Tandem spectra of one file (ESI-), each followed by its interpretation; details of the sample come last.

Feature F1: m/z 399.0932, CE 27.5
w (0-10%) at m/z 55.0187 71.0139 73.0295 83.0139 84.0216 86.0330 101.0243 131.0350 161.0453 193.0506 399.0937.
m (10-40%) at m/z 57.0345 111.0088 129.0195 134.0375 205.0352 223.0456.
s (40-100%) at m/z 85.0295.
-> Tentatively COc1cc(C=CC(=O)OC(C(=O)O)C(O)C(OC)C(O)C(=O)O)ccc1O or a related isomer (C17H20O11, [M-H]-). Confidence 0.52.
Ranked candidates for C17H20O11 [M-H]-: COc1cc(C=CC(=O)OC(C(=O)O)C(O)C(OC)C(O)C(=O)O)ccc1O 0.23 | none of these 0.77
Fragment ions: 55.0187 = C3H3O- | 57.0345 = C3H5O- | 71.0139 = C3H3O2- | 83.0139 = C4H3O2- | 85.0295 = C4H5O2- | 101.0243 = C4H5O3- | 111.0088 = C5H3O3- | 129.0195 = C5H5O4- | 134.0375 = C8H6O2-• | 193.0506 = C10H9O4- | 205.0352 = C7H9O7- (loss of C10H10O4) | 223.0456 = C7H11O8- (loss of C10H8O3) | 399.0937 = precursor

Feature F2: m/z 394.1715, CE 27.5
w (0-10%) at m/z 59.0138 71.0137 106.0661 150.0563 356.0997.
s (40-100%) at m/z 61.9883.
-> Formula candidates: C16H28NO10-, score 0.82. If C16H28NO10-: fragments: 150.0563 C8H8NO2-, 106.0661 C7H8N-, 59.0138 C2H3O2-. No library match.

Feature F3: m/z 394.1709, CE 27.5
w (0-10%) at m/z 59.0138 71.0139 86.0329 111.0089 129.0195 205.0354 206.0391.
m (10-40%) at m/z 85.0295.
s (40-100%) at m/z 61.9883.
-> Small ions: 85.0295 C4H5O2-, 59.0138 C2H3O2-. Formula candidates: C16H28NO10-, score 0.36. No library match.

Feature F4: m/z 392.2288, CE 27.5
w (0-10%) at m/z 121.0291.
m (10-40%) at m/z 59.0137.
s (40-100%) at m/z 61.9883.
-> Tentative composition C18H34NO8-. Confidence 0.85.
Fragment ions: 59.0137 = C2H3O2-

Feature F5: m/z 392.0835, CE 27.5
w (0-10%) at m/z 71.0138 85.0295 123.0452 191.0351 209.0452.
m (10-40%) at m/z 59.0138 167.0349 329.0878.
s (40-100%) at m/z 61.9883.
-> Small ions: 123.0452 C7H7O2-, 59.0138 C2H3O2-. Formula: undetermined. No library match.

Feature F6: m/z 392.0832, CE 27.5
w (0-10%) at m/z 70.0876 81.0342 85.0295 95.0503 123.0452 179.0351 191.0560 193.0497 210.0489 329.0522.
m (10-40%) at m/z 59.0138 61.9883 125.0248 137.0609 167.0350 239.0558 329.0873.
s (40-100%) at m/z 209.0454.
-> Small ions: 125.0248 C6H5O3-, 123.0452 C7H7O2-, 95.0503 C6H7O-, 85.0295 C4H5O2-, 59.0138 C2H3O2-. Formula: undetermined. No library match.

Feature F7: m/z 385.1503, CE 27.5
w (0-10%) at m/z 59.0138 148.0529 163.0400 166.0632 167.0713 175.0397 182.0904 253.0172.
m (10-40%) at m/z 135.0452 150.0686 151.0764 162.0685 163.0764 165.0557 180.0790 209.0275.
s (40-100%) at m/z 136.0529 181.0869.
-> Likely formula C18H26O9 ([M-H]-, ion C18H25O9-). Confidence 0.82.
Fragment ions: 59.0138 = C2H3O2- | 135.0452 = C8H7O2- | 136.0529 = C8H8O2-• | 150.0686 = C9H10O2-• | 151.0764 = C9H11O2- | 162.0685 = C10H10O2-• | 163.0400 = C9H7O3- | 163.0764 = C10H11O2- | 165.0557 = C9H9O3- | 167.0713 = C9H11O3- | 175.0397 = C10H7O3- | 180.0790 = C10H12O3-• | 181.0869 = C10H13O3-

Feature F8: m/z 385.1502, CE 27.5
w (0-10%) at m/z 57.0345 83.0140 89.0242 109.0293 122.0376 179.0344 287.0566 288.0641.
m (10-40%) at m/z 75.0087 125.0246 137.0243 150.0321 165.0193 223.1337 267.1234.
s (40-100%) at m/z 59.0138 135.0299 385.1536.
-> Likely formula C18H26O9 ([M-H]-, ion C18H25O9-). Confidence 0.83.
Fragment ions: 57.0345 = C3H5O- | 59.0138 = C2H3O2- | 75.0087 = C2H3O3- | 83.0140 = C4H3O2- | 89.0242 = C3H5O3- | 109.0293 = C6H5O2- | 125.0246 = C6H5O3- | 135.0299 = C4H7O5- | 137.0243 = C7H5O3- | 150.0321 = C8H6O3-• | 165.0193 = C8H5O4- | 223.1337 = C13H19O3- (loss of C5H6O6) | 287.0566 = C15H11O6- (loss of C3H14O3) | 385.1536 = precursor

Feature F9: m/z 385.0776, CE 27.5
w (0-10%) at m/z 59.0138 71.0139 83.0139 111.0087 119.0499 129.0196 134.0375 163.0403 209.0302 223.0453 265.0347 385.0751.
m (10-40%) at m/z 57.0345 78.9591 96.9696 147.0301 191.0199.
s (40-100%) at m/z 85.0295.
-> Likely O-Feruloylgalactaric acid, COc1cc(C=CC(=O)OC(C(=O)O)C(O)C(O)C(O)C(=O)O)ccc1O (C16H18O11, [M-H]-). Class: Organooxygen compounds. Confidence 0.79.
Ranked candidates for C16H18O11 [M-H]-: O-Feruloylgalactaric acid, COc1cc(C=CC(=O)OC(C(=O)O)C(O)C(O)C(O)C(=O)O)ccc1O 0.79 | none of these 0.21
Fragment ions: 57.0345 = C3H5O- | 59.0138 = C2H3O2- acetate or sugar cross-ring ion | 71.0139 = C3H3O2- | 83.0139 = C4H3O2- | 85.0295 = C4H5O2- | 111.0087 = C5H3O3- | 119.0499 = C8H7O- | 129.0196 = C5H5O4- | 147.0301 = C5H7O5- | 163.0403 = C9H7O3- coumarate | 191.0199 = C6H7O7- (loss of C10H10O4) | 209.0302 = C6H9O8- (loss of C10H8O3) | 385.0751 = precursor

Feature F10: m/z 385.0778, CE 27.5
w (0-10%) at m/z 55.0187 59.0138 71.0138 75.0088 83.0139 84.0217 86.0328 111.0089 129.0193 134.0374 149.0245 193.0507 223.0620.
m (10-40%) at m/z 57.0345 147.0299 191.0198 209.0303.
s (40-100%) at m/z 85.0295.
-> Likely O-Feruloylgalactaric acid, COc1cc(C=CC(=O)OC(C(=O)O)C(O)C(O)C(O)C(=O)O)ccc1O (C16H18O11, [M-H]-). Class: Organooxygen compounds. Confidence 0.82.
Ranked candidates for C16H18O11 [M-H]-: O-Feruloylgalactaric acid, COc1cc(C=CC(=O)OC(C(=O)O)C(O)C(O)C(O)C(=O)O)ccc1O 0.82 | none of these 0.18
Fragment ions: 57.0345 = C3H5O- | 59.0138 = C2H3O2- acetate or sugar cross-ring ion | 71.0138 = C3H3O2- | 85.0295 = C4H5O2- | 111.0089 = C5H3O3- | 129.0193 = C5H5O4- | 147.0299 = C5H7O5- | 191.0198 = C6H7O7- (loss of C10H10O4) | 209.0303 = C6H9O8- (loss of C10H8O3)

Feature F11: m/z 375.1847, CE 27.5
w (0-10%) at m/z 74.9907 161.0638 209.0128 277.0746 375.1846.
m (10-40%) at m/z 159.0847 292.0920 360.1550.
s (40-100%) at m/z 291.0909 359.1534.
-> Formula candidates: C20H28N2O3P-, score 0.51; C21H28ClN2O2-, score 0.13. The first would be C20H29N2O3P as [M-H]-. If C20H28N2O3P-: fragment formulas: 359.1534 C19H24N2O3P-, 291.0909 C14H16N2O3P-. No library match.

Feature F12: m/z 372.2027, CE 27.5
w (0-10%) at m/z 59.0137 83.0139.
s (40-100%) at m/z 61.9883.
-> Formula candidates: C18H30NO7-, score 0.87. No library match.

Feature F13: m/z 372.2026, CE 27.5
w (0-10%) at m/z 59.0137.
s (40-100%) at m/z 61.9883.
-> Formula candidates: C18H30NO7-, score 0.86. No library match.

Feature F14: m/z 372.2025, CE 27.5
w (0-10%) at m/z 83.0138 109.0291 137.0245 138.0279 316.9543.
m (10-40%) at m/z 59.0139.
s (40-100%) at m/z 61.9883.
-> Formula candidates: C18H30NO7-, score 0.81. If C18H30NO7-: assigned ions: 137.0245 C7H5O3-, 109.0291 C6H5O2-, 83.0138 C4H3O2-, 59.0139 C2H3O2-. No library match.

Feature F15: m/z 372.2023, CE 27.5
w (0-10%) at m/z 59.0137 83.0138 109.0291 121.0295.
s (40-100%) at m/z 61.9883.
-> Formula candidates: C18H30NO7-, score 0.58. If C18H30NO7-: fragment formulas: 83.0138 C4H3O2-, 59.0137 C2H3O2-. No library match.

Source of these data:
Species named by the depositors: Zanthoxylum armatum
Acquired on: Q Exactive
Title: Reference metabolome of Zanthoxylum armatum, several tissues, redundant spectra removed
